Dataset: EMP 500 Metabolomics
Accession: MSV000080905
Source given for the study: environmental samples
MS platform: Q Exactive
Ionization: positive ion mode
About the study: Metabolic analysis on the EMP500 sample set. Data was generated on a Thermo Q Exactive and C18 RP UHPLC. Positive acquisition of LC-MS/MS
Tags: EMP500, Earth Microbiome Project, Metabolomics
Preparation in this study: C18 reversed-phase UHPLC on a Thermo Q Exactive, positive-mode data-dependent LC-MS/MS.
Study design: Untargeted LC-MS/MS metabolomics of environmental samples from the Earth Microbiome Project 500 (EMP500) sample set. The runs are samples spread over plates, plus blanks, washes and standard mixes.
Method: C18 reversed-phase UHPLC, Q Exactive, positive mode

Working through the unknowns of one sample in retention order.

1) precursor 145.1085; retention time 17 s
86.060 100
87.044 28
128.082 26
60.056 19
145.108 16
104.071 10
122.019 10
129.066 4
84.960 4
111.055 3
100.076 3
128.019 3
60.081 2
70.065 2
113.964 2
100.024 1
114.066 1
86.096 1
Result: [M+H]+ of C5H12N4O, probably 4-guanidinobutanamide, NC(=O)CCCN=C(N)N.
Ranked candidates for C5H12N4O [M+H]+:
- 4-guanidinobutanamide, NC(=O)CCCN=C(N)N (78%)
- other (22%)
Assigned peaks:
- 145.108: precursor
- 128.082: C5H10N3O+ (NH3 lost)
- 86.060: C4H8NO+ (CH5N3 lost)

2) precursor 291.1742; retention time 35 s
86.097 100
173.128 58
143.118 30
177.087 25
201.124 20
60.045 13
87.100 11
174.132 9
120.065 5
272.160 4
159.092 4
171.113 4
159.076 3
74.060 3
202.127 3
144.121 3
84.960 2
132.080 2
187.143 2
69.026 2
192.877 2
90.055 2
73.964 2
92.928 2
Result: C12H24N3O5+; most likely C12H23N3O5 as [M+H]+. No structure assigned. What was isolated is the M+1 isotope of that ion.

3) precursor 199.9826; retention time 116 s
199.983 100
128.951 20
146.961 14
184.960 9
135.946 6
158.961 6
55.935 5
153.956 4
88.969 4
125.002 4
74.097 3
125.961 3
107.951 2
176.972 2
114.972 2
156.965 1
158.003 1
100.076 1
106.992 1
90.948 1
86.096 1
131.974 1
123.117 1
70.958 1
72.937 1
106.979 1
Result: Likely inorganic or metal-containing ion.

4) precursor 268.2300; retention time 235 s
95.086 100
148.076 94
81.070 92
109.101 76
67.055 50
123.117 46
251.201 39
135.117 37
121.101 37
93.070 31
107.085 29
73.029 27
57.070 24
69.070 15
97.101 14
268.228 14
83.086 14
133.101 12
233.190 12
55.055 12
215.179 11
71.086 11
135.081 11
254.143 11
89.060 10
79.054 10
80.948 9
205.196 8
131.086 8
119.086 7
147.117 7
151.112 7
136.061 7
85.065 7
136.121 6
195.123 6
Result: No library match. Formula: undetermined. By mass alone: 67.055 C5H7+, 57.070 C4H9+, 55.055 C4H7+.

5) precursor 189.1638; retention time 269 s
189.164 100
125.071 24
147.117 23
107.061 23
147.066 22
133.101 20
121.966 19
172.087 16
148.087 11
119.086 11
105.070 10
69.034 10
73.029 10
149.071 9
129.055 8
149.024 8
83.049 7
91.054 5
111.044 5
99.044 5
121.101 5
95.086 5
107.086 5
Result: Tentative composition C14H21+.

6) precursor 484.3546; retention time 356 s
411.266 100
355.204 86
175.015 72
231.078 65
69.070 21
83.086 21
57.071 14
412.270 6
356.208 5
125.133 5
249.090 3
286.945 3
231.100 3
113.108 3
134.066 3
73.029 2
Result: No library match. Tentative formulas, best first: C27H51NO4P+ (score 0.66, explains 82%). The first would be C27H50NO4P as [M+H]+. If C27H51NO4P+: fragments: 411.266 C23H40O4P+, 355.204 C19H32O4P+, 231.078 C10H16O4P+, 175.015 C6H8O4P+, 125.133 C9H17+, 83.086 C6H11+, 69.070 C5H9+, 57.071 C4H9+.

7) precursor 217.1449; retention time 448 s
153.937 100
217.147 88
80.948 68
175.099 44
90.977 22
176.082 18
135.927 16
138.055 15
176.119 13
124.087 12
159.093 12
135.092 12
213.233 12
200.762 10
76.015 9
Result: Tentative composition C12H17N4+. Another ion of the same compound would help confirm this.
